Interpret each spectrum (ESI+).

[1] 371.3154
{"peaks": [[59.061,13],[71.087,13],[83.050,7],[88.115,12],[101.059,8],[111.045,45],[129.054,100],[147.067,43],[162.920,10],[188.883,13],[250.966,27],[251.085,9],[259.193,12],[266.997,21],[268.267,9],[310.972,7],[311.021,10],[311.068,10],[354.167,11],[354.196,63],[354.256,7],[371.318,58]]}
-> Small ions: 83.050 C5H7O+, 59.061 C2H7N2+. RT = 1181 s

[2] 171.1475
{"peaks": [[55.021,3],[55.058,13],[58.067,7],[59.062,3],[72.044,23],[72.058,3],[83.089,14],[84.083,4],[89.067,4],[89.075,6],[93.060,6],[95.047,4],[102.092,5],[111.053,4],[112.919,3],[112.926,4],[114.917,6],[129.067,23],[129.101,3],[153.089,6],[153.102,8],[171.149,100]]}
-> Mass differences fit C3H6 to 129.101. Small ions: 72.044 C3H6NO+. RT = 1148 s

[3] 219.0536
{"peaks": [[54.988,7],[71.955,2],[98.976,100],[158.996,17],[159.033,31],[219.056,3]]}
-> Likely metal adduct ion. Confidence 0.60. RT = 1177 s

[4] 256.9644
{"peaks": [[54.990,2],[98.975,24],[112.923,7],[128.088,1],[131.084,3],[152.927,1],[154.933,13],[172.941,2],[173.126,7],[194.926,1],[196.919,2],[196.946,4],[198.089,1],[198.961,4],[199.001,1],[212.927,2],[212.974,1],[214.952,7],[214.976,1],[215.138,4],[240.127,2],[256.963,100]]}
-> Likely inorganic or metal-containing ion. Confidence 0.80. RT = 1178 s

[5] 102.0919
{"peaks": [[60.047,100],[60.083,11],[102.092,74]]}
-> Tentative composition C5H12NO+. RT = 1185 s

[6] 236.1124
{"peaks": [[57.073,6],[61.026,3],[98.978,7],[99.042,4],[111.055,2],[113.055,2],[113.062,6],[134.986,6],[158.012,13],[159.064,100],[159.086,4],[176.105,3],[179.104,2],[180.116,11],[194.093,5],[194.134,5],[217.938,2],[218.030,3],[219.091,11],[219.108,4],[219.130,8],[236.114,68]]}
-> Tentative composition C9H18NO6+. The call may need more than this one scan. RT = 1186 s

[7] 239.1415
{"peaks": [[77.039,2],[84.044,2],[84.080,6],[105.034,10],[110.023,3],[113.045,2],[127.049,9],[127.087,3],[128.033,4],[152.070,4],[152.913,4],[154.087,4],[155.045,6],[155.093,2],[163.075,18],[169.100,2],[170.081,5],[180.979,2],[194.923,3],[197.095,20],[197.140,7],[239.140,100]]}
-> Mass differences fit C3H6 to 197.095. Small ions: 154.087 C8H12NO2+, 77.039 C6H5+. RT = 1158 s

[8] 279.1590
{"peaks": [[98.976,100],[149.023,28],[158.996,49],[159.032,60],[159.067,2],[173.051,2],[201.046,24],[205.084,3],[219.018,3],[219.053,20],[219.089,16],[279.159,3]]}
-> Likely calcium adduct ion: CaC10H27N2O4+. Confidence 0.73. RT = 1145 s

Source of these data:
Species named by the depositors: Homo sapiens
Study: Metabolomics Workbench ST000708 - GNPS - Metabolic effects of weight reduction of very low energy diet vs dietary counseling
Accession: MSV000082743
